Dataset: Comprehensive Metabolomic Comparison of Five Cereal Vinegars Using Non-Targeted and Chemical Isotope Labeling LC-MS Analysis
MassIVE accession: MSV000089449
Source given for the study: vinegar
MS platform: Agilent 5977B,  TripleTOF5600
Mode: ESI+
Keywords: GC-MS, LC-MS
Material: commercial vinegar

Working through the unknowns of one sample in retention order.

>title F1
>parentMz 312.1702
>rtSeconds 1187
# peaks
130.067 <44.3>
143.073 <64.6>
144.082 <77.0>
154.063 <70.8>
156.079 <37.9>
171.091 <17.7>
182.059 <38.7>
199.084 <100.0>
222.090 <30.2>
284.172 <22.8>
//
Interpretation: Ion formula probably C18H22N3O2+. A better scan would help confirm this.

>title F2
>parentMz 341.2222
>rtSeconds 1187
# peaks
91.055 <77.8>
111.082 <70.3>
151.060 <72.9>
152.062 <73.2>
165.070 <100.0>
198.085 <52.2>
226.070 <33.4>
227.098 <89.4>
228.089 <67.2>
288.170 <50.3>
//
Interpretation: Ion formula probably C21H29N2O2+.

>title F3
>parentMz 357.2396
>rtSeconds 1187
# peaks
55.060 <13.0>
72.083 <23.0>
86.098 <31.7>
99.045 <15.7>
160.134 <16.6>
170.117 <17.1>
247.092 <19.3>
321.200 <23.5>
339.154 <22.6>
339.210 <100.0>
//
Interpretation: Ion formula probably C18H33N2O5+. A better scan would help confirm this.

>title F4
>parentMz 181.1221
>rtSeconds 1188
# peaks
54.949 <23.2>
77.040 <34.3> "C6H5+"
91.054 <65.3> "C7H7+"
95.086 <40.0> "C7H11+"
105.074 <18.0>
107.084 <32.4>
135.117 <100.0> "C10H15+"
139.074 <18.4>
145.101 <18.8> "C11H13+"
181.118 <36.8>
//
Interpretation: Likely formula C11H16O2 ([M+H]+, ion C11H17O2+). Confidence 0.83.
Ranked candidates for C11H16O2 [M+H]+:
- Dihydroactinidiolide, CC1(C)CCCC2(C)OC(=O)C=C12 (44%)
- 7-oxatricyclo[4.3.3.01,6]dodecan-8-one, O=C1CC23CCCCC2(CCC3)O1 (7%)
- 3a,6,6-trimethyl-4,5-dihydro-3H-1-benzofuran-2-one, CC1(C)C=C2OC(=O)CC2(C)CC1 (6%)
- none of these (43%)

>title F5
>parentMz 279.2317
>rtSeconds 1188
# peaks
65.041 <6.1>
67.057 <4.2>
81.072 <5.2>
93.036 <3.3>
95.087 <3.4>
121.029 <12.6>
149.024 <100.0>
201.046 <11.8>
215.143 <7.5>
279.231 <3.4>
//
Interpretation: Ion formula C18H31O2+; adduct and structure open. May be an in-source fragment. Much of the strong signal is not assigned to this ion.

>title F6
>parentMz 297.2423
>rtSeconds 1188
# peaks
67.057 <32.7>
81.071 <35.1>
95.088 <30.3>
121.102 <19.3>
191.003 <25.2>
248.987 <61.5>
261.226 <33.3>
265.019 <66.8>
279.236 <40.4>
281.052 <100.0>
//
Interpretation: Reads as siloxane background ion. A better scan would help confirm this. Confidence 0.93.

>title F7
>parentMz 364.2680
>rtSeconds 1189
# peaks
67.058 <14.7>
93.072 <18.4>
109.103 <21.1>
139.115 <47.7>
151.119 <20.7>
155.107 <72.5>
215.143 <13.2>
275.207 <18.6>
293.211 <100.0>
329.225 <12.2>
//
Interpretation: Ion formula probably C18H38NO6+.

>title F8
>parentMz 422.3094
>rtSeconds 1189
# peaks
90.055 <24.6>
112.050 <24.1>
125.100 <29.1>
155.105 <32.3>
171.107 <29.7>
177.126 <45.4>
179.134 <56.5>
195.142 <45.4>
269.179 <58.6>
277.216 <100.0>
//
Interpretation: Fragments with one fitting formula: 112.050 C4H6N3O+, 90.055 C3H8NO2+.

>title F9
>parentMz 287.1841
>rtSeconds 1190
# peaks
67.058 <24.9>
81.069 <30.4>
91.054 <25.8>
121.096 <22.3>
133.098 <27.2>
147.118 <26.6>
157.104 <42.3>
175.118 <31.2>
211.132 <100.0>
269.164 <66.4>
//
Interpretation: Fragments with one fitting formula: 147.118 C11H15+, 121.096 C4H13N2O2+, 91.054 C7H7+.

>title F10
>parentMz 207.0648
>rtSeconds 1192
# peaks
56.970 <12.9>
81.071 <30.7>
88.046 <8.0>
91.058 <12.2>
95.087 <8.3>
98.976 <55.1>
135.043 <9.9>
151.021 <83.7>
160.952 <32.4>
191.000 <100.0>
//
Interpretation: Fragments with one fitting formula: 95.087 C7H11+, 81.071 C6H9+.

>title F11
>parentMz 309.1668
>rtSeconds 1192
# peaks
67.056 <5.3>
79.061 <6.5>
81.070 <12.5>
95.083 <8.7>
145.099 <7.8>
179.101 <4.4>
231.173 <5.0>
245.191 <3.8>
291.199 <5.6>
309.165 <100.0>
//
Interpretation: Fragments with one fitting formula: 81.070 C6H9+.

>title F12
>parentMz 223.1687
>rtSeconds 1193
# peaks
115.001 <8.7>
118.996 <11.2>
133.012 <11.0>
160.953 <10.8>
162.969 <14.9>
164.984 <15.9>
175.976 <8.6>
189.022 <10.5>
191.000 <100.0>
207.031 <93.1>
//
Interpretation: Ion formula probably C14H23O2+. This spectrum alone may not be enough to confirm it. Much of the strong signal is not assigned to this ion.

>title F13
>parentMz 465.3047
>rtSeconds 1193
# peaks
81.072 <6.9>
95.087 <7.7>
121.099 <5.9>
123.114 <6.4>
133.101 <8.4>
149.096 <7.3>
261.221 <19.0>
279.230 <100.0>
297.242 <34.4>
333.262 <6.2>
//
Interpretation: Likely formula C23H44O9 ([M+H]+, ion C23H45O9+). Much of the strong signal is not assigned to this ion.

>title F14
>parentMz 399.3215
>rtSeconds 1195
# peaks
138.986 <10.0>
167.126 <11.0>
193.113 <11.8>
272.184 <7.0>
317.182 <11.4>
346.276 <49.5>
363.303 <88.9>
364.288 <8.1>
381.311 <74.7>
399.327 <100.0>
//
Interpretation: Mass differences fit H2O to 381.311, 2 H2O to 363.303. Ranked ion formulas (unconfirmed): C22H43N2O4+, score 0.98. The first would be C22H42N2O4 as [M+H]+. Assuming C22H43N2O4+: main product ions: 381.311 C22H41N2O3+, 364.288 C22H38NO3+, 363.303 C22H39N2O2+, 346.276 C22H36NO2+.

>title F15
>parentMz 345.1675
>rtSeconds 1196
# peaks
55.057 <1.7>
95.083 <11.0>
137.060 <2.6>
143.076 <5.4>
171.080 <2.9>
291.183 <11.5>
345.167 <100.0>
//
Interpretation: Ion formula probably C18H26NaO5+.

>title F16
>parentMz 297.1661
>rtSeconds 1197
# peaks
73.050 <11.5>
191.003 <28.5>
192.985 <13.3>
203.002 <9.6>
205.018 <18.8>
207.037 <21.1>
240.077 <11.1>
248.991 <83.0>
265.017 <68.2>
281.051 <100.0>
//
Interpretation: Reads as siloxane background ion. Confidence 0.95.

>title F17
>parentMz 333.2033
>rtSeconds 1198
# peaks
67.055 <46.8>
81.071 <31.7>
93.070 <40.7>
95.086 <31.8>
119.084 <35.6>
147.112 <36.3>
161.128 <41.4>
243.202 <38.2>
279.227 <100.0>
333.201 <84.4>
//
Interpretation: Fragments with one fitting formula: 95.086 C7H11+, 93.070 C7H9+, 81.071 C6H9+, 67.055 C5H7+.

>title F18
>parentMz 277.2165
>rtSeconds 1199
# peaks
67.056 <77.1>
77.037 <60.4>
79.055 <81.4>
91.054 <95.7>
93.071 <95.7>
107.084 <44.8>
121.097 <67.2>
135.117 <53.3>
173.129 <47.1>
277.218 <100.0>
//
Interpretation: Ion formula C18H29O2+; adduct and structure open.

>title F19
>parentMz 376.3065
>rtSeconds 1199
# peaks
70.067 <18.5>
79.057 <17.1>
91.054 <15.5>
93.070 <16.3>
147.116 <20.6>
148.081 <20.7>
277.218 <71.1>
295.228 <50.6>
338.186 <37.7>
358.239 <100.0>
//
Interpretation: Fragments with one fitting formula: 93.070 C7H9+, 91.054 C7H7+.

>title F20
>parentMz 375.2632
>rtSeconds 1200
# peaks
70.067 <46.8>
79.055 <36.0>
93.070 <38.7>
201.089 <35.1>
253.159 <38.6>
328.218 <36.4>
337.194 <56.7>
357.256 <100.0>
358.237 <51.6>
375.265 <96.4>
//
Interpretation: Ion formula probably C22H35N2O3+.

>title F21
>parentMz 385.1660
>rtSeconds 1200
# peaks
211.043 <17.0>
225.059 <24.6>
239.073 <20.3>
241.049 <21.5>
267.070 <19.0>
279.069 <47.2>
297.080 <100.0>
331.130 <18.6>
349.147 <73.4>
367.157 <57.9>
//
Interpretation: Mass differences fit H2O to 367.157, 2 H2O to 349.147.

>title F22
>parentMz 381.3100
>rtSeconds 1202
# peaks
72.084 <29.9>
89.108 <14.5> "C4H13N2+"
229.192 <26.9> "C12H25N2O2+"
257.186 <34.4> "C13H25N2O3+"
292.228 <16.4> "C18H30NO2+"
346.273 <76.5> "C22H36NO2+"
363.268 <16.8>
363.304 <100.0> "C22H39N2O2+"
364.270 <15.2>
381.310 <82.1> "C22H41N2O3+ (precursor)"
//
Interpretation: Ion formula probably C22H41N2O3+. Confidence 0.80.

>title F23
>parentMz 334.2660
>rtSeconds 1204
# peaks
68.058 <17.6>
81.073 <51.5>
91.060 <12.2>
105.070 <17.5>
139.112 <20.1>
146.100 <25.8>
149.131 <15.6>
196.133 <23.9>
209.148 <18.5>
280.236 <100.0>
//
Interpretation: Mass differences fit 3 H2O to 280.236. Fragments with one fitting formula: 105.070 C8H9+.

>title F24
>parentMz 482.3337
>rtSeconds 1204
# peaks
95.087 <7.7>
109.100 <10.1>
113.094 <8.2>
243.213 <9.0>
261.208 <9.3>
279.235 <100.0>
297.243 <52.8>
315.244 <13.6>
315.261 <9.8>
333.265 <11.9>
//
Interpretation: Ion formula probably C23H48NO9+. This ion alone may not settle the call. Much of the strong signal is not assigned to this ion.

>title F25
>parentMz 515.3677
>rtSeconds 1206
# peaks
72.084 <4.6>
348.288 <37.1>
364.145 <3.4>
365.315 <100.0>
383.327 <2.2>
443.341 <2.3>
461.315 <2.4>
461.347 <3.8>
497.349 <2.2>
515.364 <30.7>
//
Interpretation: Ranked ion formulas (unconfirmed): C27H51N2O7+, score 0.11.

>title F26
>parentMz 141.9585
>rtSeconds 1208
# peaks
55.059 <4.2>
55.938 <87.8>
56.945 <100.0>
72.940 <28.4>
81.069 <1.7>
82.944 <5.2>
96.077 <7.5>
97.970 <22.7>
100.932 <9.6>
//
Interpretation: Reads as inorganic or metal-containing ion. Confidence 0.80.

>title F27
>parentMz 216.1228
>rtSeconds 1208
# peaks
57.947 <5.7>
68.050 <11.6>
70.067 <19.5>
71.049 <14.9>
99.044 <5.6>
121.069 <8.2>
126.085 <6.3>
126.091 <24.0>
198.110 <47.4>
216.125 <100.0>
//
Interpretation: Ion formula probably C10H18NO4+. A better scan would help confirm this.

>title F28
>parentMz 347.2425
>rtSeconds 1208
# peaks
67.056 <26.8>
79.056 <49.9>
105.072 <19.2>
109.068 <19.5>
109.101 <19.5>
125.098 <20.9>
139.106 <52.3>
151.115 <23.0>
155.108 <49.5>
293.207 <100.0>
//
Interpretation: Ion formula probably C18H35O6+. This ion alone may not settle the call.

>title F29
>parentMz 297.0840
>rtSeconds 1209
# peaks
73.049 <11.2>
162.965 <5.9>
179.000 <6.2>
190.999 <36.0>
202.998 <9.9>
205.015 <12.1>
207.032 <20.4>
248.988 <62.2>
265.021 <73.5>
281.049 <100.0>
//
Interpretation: Reads as siloxane background ion. Confidence 0.95.

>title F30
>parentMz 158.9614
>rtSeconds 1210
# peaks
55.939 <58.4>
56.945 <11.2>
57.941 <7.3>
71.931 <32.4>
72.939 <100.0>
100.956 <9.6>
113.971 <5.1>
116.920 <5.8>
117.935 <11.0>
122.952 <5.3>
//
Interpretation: Reads as inorganic or metal-containing ion. Confidence 0.80.

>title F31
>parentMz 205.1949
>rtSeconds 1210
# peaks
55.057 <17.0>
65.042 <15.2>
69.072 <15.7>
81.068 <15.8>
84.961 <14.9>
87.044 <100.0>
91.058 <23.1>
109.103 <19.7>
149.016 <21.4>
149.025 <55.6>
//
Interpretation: Ion formula C15H25+; adduct and structure open. A better scan would help confirm this. Much of the strong signal is not assigned to this ion.

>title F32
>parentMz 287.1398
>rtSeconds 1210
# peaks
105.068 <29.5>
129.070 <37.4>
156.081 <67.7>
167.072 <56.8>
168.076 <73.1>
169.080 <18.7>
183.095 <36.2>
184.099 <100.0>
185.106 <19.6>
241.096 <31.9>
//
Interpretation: Fragments with one fitting formula: 156.081 C11H10N+, 129.070 C10H9+.

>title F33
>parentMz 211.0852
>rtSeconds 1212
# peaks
115.055 <24.0> "C9H7+"
139.047 <11.7>
140.050 <38.8> "C10H6N+"
166.060 <32.3>
167.057 <23.0>
168.065 <10.3>
169.077 <79.2> "C11H9N2+"
192.064 <39.1>
193.076 <67.5> "C13H9N2+"
211.086 <100.0> "C13H11N2O+ (precursor)"
//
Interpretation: [M+H]+ of C13H10N2O; a weak lead is 1-acetyl beta carboline, CC(=O)c1nccc2c1[nH]c1ccccc12 or something close to it. A better scan would help confirm this. Confidence 0.54.
Ranked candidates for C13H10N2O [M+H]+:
- 1-acetyl beta carboline, CC(=O)c1nccc2c1[nH]c1ccccc12 (43%)
- 1-(1H-perimidin-2-yl)ethanone, CC(=O)C1=Nc2cccc3cccc(c23)N1 (5%)
- 1-(9H-pyrido[3,4-b]indol-4-yl)ethanone, CC(=O)c1cncc2[nH]c3ccccc3c12 (3%)
- none of these (49%)

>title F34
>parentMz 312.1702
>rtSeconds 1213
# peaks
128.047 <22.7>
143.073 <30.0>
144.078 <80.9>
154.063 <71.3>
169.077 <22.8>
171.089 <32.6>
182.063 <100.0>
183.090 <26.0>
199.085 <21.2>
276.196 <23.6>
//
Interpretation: Ion formula C18H22N3O2+; adduct and structure open. A better scan would help confirm this. Much of the strong signal is not assigned to this ion.
